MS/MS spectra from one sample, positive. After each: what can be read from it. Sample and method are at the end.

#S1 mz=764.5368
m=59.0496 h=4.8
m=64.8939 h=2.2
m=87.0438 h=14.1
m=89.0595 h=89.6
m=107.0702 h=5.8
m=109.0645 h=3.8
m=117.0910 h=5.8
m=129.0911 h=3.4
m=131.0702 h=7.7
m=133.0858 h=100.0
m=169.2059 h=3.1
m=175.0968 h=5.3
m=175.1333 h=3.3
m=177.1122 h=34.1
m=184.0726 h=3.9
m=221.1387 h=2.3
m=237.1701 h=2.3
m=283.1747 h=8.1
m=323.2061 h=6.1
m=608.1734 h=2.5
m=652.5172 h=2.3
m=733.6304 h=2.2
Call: Tentative composition C36H78NO15+. Likely class: Organooxygen compounds. RT 395 s.
Peak assignments: 323.2061: C15H31O7+ | 283.1747: C12H27O7+ | 177.1122: C8H17O4+ | 175.0968: C8H15O4+ | 133.0858: C6H13O3+ | 131.0702: C6H11O3+ | 117.0910: C6H13O2+ | 107.0702: C4H11O3+ | 89.0595: C4H9O2+ | 87.0438: C4H7O2+ | 59.0496: C3H7O+
Chance of each structure for C36H74O15 [M+NH4]+: CCCCCCCCOCCOCCOCCOCCOCCOCCOCCOCCOCCOCCOCCOCCOCCOCCO (0.43) | something else (0.57)

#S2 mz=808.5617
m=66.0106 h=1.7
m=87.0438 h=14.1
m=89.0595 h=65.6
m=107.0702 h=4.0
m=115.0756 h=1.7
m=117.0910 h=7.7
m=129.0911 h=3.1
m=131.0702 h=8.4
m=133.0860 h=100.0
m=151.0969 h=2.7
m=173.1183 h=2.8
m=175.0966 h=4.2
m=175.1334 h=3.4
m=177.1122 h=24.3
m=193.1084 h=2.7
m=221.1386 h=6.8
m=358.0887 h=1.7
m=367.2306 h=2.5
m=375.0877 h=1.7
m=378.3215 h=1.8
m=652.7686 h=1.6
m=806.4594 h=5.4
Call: Tentative composition C38H82NO16+. Likely class: Organooxygen compounds. RT 396 s.
Peak assignments: 221.1386: C10H21O5+ | 177.1122: C8H17O4+ | 175.0966: C8H15O4+ | 133.0860: C6H13O3+ | 131.0702: C6H11O3+ | 117.0910: C6H13O2+ | 107.0702: C4H11O3+ | 89.0595: C4H9O2+ | 87.0438: C4H7O2+
Chance of each structure for C38H78O16 [M+NH4]+: OCCOCCOCCOCCOCCOCCOCCOCCCCCCCCCCOCCOCCOCCOCCOCCOCCOCCO (in silico) (0.12) | CCCCCCCCOCCOCCOCCOCCOCCOCCOCCOCCOCCOCCOCCOCCOCCOCCOCCO (0.11) | something else (0.77)

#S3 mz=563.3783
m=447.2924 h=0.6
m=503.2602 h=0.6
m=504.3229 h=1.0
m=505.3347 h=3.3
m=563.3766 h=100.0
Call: Likely PPG (9), CC(O)COC(C)COC(C)COC(C)COC(C)COC(C)COC(C)COC(C)COC(C)CO (C27H56O10, [M+Na]+). This ion alone may not settle the call. RT 401 s.
Peak assignments: 563.3766: C27H56NaO10+ precursor | 447.2924: C21H44NaO8+ (C6H12O2 lost)

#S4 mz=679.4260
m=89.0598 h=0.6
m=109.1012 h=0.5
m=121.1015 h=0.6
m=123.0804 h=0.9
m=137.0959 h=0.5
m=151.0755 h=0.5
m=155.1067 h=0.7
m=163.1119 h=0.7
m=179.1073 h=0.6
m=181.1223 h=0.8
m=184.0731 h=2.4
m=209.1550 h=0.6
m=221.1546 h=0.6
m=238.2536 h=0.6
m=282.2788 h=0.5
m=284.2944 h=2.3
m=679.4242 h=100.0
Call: Small ions: 163.1119 C11H15O+, 155.1067 C9H15O2+, 137.0959 C9H13O+, 123.0804 C8H11O+, 121.1015 C9H13+, 109.1012 C8H13+, 89.0598 C4H9O2+. Commonly read as 89.0598 (polyethylene glycol unit), though other structures fit. RT 401 s.

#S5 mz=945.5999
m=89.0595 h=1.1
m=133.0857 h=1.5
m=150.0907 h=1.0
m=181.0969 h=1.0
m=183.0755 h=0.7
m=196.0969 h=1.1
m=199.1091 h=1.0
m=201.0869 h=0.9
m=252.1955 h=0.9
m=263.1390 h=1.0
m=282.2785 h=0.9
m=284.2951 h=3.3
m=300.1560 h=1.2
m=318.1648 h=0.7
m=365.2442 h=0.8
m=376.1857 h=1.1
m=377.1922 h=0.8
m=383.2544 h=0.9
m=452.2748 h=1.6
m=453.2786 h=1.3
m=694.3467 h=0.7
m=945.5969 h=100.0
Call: Small ions: 133.0857 C6H13O3+, 89.0595 C4H9O2+. Commonly read as 133.0857 (polyethylene glycol unit), 89.0595 (polyethylene glycol unit), though other structures fit. RT 402 s.

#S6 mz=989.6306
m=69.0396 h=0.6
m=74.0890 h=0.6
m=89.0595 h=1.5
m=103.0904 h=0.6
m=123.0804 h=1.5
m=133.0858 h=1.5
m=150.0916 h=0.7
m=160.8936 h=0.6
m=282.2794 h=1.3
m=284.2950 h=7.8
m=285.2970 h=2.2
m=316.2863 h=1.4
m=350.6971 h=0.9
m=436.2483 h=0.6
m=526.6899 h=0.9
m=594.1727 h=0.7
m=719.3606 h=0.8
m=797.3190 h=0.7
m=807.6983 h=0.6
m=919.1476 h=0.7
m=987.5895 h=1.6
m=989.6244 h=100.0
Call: Small ions: 150.0916 C9H12NO+, 133.0858 C6H13O3+, 123.0804 C8H11O+, 89.0595 C4H9O2+. Commonly read as 133.0858 (polyethylene glycol unit), 89.0595 (polyethylene glycol unit), though other structures fit. RT 403 s.

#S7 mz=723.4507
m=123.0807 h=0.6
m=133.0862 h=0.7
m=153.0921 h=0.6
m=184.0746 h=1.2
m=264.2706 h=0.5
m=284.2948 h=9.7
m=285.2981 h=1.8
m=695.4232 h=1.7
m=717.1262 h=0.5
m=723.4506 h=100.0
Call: Small ions: 133.0862 C6H13O3+, 123.0807 C8H11O+. RT 404 s.

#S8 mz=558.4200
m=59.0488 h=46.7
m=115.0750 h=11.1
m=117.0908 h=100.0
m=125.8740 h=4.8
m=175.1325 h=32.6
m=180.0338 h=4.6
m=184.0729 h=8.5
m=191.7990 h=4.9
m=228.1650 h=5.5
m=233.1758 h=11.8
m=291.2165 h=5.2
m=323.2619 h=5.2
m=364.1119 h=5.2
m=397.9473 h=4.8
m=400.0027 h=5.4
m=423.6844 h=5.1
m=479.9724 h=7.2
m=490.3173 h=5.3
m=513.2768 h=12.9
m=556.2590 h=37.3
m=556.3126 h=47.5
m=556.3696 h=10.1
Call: Tentatively PPG (9), CC(O)COC(C)COC(C)COC(C)COC(C)COC(C)COC(C)COC(C)COC(C)CO or a related isomer (C27H56O10, [M+NH4]+). RT 405 s.
Peak assignments: 291.2165: C15H31O5+ | 175.1325: C9H19O3+ | 117.0908: C6H13O2+ | 115.0750: C6H11O2+ | 59.0488: C3H7O+
Chance of each structure for C27H56O10 [M+NH4]+: PPG (9), CC(O)COC(C)COC(C)COC(C)COC(C)COC(C)COC(C)COC(C)COC(C)CO (0.21) | something else (0.79)

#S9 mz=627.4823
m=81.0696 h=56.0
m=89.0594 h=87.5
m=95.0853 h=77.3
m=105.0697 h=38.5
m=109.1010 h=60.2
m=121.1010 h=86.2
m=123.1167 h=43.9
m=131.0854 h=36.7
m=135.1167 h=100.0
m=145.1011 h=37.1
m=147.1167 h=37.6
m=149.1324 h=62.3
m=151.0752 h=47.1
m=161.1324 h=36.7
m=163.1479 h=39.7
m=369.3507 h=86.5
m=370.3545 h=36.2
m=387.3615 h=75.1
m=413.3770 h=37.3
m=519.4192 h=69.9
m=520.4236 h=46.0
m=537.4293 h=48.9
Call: C36H67O8+; most likely C36H66O8 as [M+H]+. No structure assigned. RT 412 s.
Peak assignments: 537.4293: C36H57O3+ (H10O5 lost) | 387.3615: C27H47O+ | 163.1479: C12H19+ | 161.1324: C12H17+ | 151.0752: C9H11O2+ | 149.1324: C11H17+ | 147.1167: C11H15+ | 145.1011: C11H13+ | 135.1167: C10H15+ | 131.0854: C10H11+ | 123.1167: C9H15+ | 121.1010: C9H13+ | 109.1010: C8H13+ | 105.0697: C8H9+ | 95.0853: C7H11+ | 81.0696: C6H9+

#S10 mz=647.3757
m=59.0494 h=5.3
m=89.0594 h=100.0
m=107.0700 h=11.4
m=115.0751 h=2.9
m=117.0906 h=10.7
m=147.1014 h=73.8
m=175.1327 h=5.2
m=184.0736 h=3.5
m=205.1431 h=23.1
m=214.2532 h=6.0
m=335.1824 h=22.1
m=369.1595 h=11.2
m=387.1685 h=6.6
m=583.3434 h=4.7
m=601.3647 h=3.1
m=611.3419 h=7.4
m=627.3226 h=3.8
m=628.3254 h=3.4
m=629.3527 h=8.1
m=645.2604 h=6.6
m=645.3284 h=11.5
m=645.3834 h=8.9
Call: Small ions: 147.1014 C7H15O3+, 107.0700 C4H11O3+, 89.0594 C4H9O2+, 59.0494 C3H7O+. Commonly read as 89.0594 (polyethylene glycol unit), though other structures fit. RT 414 s.

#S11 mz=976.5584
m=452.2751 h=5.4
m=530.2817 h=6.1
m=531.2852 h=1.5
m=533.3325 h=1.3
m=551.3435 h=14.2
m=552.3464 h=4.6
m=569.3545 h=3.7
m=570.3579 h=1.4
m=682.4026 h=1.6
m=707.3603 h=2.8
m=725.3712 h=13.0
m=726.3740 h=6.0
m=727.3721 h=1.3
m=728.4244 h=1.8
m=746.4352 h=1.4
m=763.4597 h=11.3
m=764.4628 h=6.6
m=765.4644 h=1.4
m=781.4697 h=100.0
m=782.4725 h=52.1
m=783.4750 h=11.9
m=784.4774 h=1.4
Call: Tentative composition C48H78N7O14+. This ion alone may not settle the call. RT 414 s.

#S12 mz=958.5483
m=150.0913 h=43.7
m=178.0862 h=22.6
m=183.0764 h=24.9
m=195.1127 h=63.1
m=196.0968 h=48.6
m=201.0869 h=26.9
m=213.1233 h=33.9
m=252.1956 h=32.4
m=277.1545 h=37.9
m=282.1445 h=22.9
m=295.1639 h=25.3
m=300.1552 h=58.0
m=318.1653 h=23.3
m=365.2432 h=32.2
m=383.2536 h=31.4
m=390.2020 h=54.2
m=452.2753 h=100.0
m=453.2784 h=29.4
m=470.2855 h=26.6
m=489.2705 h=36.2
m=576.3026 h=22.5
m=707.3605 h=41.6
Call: Tentatively Thalabetaospiramide A, CCCCCCC=CCC(=O)NC(CO)C(=O)NC(C(=O)NC(CO)C(O)CC(=O)NC(C(=O)NC1C=CC(=O)NC(C(C)C)C(=O)N(C)C(Cc2ccc(O)cc2)C(=O)OC1)C(C)C)C(C)C or a related isomer (C48H75N7O13, [M+H]+). RT 415 s.
Peak assignments: 295.1639: C15H23N2O4+ | 277.1545: C15H21N2O3+ | 252.1956: C15H26NO2+ | 213.1233: C10H17N2O3+ | 201.0869: C8H13N2O4+ | 196.0968: C10H14NO3+ | 195.1127: C10H15N2O2+ | 183.0764: C8H11N2O3+ | 178.0862: C10H12NO2+ | 150.0913: C9H12NO+
Chance of each structure for C48H75N7O13 [M+H]+: Thalabetaospiramide A, CCCCCCC=CCC(=O)NC(CO)C(=O)NC(C(=O)NC(CO)C(O)CC(=O)NC(C(=O)NC1C=CC(=O)NC(C(C)C)C(=O)N(C)C(Cc2ccc(O)cc2)C(=O)OC1)C(C)C)C(C)C (0.10) | something else (0.90)

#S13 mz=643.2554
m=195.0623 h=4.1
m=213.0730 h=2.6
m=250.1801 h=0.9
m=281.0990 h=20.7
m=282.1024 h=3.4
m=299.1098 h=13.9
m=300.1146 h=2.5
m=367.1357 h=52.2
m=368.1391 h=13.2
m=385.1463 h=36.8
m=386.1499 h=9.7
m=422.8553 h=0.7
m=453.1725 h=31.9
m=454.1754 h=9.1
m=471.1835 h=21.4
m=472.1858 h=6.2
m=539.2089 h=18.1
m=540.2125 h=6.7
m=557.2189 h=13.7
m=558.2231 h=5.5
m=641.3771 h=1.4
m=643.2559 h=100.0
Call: Likely CC(O)CC(=O)OC(C)CC(=O)OC(C)CC(=O)OC(C)CC(=O)OC(C)CC(=O)OC(C)CC(=O)OC(C)CC(=O)O (C28H44O15, [M+Na]+). Likely class: Carboxylic acids and derivatives. RT 417 s.
Peak assignments: 643.2559: C28H44NaO15+ precursor | 557.2189: C24H38NaO13+ (C4H6O2 lost) | 385.1463: C16H26NaO9+ | 367.1357: C16H24NaO8+ | 299.1098: C12H20NaO7+ | 281.0990: C12H18NaO6+ | 213.0730: C8H14NaO5+ | 195.0623: C8H12NaO4+
Chance of each structure for C28H44O15 [M+Na]+: CC(O)CC(=O)OC(C)CC(=O)OC(C)CC(=O)OC(C)CC(=O)OC(C)CC(=O)OC(C)CC(=O)OC(C)CC(=O)O (0.78) | something else (0.22)

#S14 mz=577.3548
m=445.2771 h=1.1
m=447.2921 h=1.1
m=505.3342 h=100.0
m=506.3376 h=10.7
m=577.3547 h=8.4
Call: C27H54NaO11+; most likely C27H54O11 as [M+Na]+. No structure assigned. A better scan would help confirm this. RT 417 s.
Chance of each structure for C27H54O11 [M+Na]+: CCCCCCCCOCCOCCOCCOCCOCCOCCOCCOCCOCCC(=O)O (0.41) | something else (0.59)

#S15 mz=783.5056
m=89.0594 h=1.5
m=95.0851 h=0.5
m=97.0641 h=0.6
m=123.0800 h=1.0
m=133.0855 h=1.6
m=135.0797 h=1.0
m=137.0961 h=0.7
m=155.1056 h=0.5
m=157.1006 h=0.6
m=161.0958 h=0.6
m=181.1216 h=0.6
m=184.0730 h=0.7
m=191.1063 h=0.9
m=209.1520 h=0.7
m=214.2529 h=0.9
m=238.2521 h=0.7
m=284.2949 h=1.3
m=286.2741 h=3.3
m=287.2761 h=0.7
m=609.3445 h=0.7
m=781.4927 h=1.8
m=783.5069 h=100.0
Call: Small ions: 157.1006 C12H13+, 137.0961 C9H13O+, 95.0851 C7H11+, 89.0594 C4H9O2+. Commonly read as 89.0594 (polyethylene glycol unit), though other structures fit. RT 419 s.

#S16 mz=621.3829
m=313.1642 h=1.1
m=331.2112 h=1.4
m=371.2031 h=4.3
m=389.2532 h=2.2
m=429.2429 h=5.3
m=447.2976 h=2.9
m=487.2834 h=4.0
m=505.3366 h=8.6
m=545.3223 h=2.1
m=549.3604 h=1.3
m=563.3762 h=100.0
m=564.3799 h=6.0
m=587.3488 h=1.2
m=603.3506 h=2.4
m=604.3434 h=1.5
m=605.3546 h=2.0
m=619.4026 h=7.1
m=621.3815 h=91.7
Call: Tentative composition C29H58NaO12+. RT 420 s.
Peak assignments: 621.3815: C29H58NaO12+ precursor | 505.3366: C26H49O9+ (C3H9NaO3 lost) | 371.2031: C17H32NaO7+
Chance of each structure for C29H58O12 [M+Na]+: CC(O)COC(C)COC(C)COC(C)COC(C)COC(C)COC(C)COC(C)COC(C)COCC(=O)O (in silico) (0.09) | CC(CO)OCC(C)OCC(C)OCC(C)OCC(C)OCC(C)OCC(C)OCC(C)OCC(C)OCC(=O)O (in silico) (0.05) | something else (0.86)

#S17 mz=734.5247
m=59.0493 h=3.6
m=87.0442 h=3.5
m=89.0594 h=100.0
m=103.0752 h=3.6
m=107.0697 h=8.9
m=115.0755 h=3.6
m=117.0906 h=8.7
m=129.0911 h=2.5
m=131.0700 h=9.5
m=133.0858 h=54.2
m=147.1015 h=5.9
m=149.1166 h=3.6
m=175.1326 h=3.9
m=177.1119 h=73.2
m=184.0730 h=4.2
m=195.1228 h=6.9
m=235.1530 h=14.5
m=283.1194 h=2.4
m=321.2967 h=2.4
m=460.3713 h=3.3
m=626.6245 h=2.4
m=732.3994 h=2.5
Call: C35H76NO14+; most likely C35H72O14 as [M+NH4]+. No structure assigned. RT 421 s.
Peak assignments: 235.1530: C11H23O5+ | 195.1228: C8H19O5+ | 177.1119: C8H17O4+ | 147.1015: C7H15O3+ | 133.0858: C6H13O3+ | 131.0700: C6H11O3+ | 117.0906: C6H13O2+ | 107.0697: C4H11O3+ | 89.0594: C4H9O2+
Chance of each structure for C35H72O14 [M+NH4]+: CC(CO)OCC(C)OCC(C)OCC(C)OCC(C)OCC(C)OCC(C)OCC(C)OCC(C)OCCOCCOCCOCCO (in silico) (0.14) | CCCCCCCCCOCCOCCOCCOCCOCCOCCOCCOCCOCCOCCOCCOCCOCCO (0.05) | something else (0.81)

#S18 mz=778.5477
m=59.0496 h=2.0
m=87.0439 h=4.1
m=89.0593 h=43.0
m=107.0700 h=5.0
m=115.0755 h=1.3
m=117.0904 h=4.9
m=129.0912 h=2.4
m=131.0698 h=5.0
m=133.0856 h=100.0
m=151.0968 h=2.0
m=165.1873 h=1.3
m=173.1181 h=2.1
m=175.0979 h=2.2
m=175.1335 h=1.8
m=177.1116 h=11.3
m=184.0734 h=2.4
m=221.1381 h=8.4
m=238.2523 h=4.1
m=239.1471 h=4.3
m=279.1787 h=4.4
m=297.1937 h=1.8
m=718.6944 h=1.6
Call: Small ions: 133.0856 C6H13O3+, 89.0593 C4H9O2+. Commonly read as 133.0856 (polyethylene glycol unit), 89.0593 (polyethylene glycol unit), though other structures fit. RT 424 s.

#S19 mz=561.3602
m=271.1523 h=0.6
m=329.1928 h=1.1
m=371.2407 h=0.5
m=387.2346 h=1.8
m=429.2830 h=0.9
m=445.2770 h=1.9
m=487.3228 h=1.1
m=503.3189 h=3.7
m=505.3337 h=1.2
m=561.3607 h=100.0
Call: Ranked ion formulas (unconfirmed): C27H54NaO10+ (100% of fragment height); C33H53O5S+ (100% of fragment height). RT 426 s.

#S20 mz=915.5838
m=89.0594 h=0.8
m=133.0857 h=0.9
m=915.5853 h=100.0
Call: C43H88NaO18+; most likely C43H88O18 as [M+Na]+. No structure assigned. Likely class: Organooxygen compounds. This ion alone may not settle the call. RT 427 s.
Peak assignments: 915.5853: C43H88NaO18+ precursor | 133.0857: C6H13O3+ | 89.0594: C4H9O2+

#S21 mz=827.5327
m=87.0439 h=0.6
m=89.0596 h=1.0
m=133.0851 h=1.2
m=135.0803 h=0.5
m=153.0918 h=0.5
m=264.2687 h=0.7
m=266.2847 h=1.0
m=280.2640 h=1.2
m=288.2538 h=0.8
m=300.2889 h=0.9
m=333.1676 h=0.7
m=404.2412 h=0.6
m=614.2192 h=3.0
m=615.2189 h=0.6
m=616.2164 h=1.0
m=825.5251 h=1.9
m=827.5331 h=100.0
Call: Tentative composition C39H80NaO16+. This ion alone may not settle the call. RT 429 s.

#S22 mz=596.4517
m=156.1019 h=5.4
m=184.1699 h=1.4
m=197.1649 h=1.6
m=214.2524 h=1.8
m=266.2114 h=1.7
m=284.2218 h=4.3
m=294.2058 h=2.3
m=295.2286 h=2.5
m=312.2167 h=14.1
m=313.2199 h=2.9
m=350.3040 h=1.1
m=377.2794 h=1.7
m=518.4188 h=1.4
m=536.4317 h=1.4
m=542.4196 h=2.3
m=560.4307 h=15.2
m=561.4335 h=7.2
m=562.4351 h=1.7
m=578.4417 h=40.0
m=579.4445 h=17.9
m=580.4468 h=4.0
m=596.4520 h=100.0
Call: Tentative composition C34H62NO7+. RT 429 s.
Peak assignments: 596.4520: C34H62NO7+ precursor | 578.4417: C34H60NO6+ (H2O lost) | 560.4307: C34H58NO5+ (2 H2O lost) | 542.4196: C34H56NO4+ (3 H2O lost) | 312.2167: C17H30NO4+ | 294.2058: C17H28NO3+ | 284.2218: C16H30NO3+ | 266.2114: C16H28NO2+ | 214.2524: C14H32N+ | 156.1019: C8H14NO2+

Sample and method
Mass spectrometer: LTQ Orbitrap Elite
Study design: Non-targeted LC-MS/MS of the exometabolome of an Ostreopsis dinoflagellate culture. Supernatant was extracted on PPL cartridges at pH 2 and pH 8 and compared with blanks and a palytoxin standard.
Method: HCD 25 fragmentation
Run type: blank
Project: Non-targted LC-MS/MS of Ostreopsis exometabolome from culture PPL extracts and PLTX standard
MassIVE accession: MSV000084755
